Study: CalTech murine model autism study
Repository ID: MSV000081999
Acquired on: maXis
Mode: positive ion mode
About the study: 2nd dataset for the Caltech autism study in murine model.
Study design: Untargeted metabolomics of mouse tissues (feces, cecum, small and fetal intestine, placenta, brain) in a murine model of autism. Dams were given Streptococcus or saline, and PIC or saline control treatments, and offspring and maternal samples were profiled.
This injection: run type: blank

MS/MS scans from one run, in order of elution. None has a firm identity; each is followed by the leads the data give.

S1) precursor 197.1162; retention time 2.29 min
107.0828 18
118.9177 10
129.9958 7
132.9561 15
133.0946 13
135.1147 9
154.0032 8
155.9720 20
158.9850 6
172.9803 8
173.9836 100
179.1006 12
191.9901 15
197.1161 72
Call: Composition C11H17O3+; not identified further. A better scan would help confirm this. Much of the strong signal is not assigned to this ion.

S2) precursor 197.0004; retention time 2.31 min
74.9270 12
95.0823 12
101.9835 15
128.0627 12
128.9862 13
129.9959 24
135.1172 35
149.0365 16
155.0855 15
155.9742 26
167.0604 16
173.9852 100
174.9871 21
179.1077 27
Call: Likely inorganic or metal-containing ion. A better scan would help confirm this. Estimated probability 0.78.

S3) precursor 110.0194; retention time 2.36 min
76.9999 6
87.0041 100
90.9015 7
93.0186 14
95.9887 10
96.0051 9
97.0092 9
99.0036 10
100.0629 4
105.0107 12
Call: Reads as magnesium adduct ion (MgC2H7O2Na+). A better scan would help confirm this. Estimated probability 0.80.

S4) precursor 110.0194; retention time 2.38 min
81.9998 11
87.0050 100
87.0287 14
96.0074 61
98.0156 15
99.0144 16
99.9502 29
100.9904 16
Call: Reads as magnesium adduct ion (MgC2H7O2Na+). A better scan would help confirm this. Estimated probability 0.80.

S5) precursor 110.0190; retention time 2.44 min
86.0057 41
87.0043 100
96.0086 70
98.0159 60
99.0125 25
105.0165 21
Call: Reads as magnesium adduct ion (MgC2H7O2Na+). Estimated probability 0.81.

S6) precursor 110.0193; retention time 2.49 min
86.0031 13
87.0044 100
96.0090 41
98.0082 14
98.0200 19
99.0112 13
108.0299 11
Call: Reads as magnesium adduct ion (MgC2H7O2Na+). A better scan would help confirm this. Estimated probability 0.80.

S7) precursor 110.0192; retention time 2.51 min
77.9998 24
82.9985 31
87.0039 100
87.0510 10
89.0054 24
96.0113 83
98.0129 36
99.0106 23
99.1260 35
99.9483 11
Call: Reads as magnesium adduct ion (MgC2H7O2Na+). Estimated probability 0.81.

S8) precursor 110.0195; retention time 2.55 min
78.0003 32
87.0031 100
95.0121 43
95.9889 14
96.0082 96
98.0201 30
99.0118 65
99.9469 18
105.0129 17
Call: Reads as magnesium adduct ion (MgC2H7O2Na+). Estimated probability 0.81.

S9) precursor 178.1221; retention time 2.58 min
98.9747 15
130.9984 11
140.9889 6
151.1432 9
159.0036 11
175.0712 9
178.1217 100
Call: Best ion formula, uncertain: C11H16NO+.

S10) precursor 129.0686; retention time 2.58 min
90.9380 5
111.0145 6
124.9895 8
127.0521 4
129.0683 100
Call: Best ion formula, uncertain: C10H9+. A better scan would help confirm this.

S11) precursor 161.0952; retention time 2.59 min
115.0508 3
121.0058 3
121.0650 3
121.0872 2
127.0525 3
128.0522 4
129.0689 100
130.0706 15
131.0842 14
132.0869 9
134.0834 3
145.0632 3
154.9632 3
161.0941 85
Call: Losses from the precursor: CH2O to 131.0842, CH4O to 129.0689. Candidate ion formulas, none certain: C11H13O+ (score 0.78, explains 45%). If C11H13O+: fragment formulas: 131.0842 C10H11+, 129.0689 C10H9+. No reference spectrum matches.

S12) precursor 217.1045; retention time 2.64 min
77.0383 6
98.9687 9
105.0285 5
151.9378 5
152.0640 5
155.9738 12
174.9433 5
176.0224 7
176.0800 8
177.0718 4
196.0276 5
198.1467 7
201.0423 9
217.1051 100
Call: Best ion formula, uncertain: C9H14N4NaO+. A better scan would help confirm this.

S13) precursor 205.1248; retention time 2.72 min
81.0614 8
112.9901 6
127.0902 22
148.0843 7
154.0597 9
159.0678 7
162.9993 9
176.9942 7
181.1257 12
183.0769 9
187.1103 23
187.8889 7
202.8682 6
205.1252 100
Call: Best ion formula, uncertain: C10H21O2S+. A better scan would help confirm this.

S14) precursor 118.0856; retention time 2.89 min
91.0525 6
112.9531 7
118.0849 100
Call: Best ion formula, uncertain: C5H12NO2+. A better scan would help confirm this.

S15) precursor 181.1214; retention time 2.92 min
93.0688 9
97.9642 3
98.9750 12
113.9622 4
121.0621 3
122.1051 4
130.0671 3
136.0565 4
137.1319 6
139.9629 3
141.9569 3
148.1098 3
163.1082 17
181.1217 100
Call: Best ion formula, uncertain: C11H17O2+.

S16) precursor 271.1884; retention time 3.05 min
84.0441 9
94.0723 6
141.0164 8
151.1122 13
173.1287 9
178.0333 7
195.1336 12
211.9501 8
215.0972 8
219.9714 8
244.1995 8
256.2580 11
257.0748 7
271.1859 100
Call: No confident formula. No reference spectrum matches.

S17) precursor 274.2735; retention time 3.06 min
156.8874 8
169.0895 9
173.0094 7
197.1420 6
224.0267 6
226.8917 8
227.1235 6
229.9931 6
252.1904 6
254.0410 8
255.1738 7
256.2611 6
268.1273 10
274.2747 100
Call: Best ion formula, uncertain: C16H36NO2+. A better scan would help confirm this.

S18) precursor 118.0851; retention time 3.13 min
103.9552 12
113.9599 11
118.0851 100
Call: Best ion formula, uncertain: C5H12NO2+. A better scan would help confirm this.

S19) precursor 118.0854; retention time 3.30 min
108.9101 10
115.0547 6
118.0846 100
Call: Best ion formula, uncertain: C5H12NO2+. A better scan would help confirm this.

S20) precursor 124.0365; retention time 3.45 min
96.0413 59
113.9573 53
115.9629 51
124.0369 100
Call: Best ion formula, uncertain: C4H7NNaO2+. A better scan would help confirm this.

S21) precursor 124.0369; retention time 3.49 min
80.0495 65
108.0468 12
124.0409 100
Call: Best ion formula, uncertain: C4H7NNaO2+. A better scan would help confirm this.

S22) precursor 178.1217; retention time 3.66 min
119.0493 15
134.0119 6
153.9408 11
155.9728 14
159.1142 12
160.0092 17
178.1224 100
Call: Best ion formula, uncertain: C11H16NO+. A better scan would help confirm this.

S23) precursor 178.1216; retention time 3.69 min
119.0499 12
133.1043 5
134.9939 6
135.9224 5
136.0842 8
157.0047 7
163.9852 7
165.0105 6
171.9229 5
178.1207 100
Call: Composition C11H16NO+; not identified further. A better scan would help confirm this.

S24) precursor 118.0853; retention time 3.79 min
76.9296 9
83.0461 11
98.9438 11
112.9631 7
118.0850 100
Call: Best ion formula, uncertain: C5H12NO2+. A better scan would help confirm this.

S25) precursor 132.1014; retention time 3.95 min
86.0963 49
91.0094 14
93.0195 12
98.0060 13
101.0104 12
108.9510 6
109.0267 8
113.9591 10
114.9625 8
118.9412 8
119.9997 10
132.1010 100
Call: C6H14NO2+; most likely C6H13NO2 as [M+H]+. No structure assigned.

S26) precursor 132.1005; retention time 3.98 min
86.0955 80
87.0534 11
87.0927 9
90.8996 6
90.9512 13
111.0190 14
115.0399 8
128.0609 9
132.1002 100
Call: Losses from the precursor: CH2O2 to 86.0955. No confident formula. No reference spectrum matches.

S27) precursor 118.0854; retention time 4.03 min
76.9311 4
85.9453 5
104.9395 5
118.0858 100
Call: Best ion formula, uncertain: C5H12NO2+. A better scan would help confirm this.

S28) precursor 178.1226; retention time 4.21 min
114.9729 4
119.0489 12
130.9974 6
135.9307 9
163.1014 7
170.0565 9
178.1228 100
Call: Best ion formula, uncertain: C11H16NO+.

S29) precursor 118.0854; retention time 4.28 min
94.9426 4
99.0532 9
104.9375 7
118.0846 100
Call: Best ion formula, uncertain: C5H12NO2+. A better scan would help confirm this.
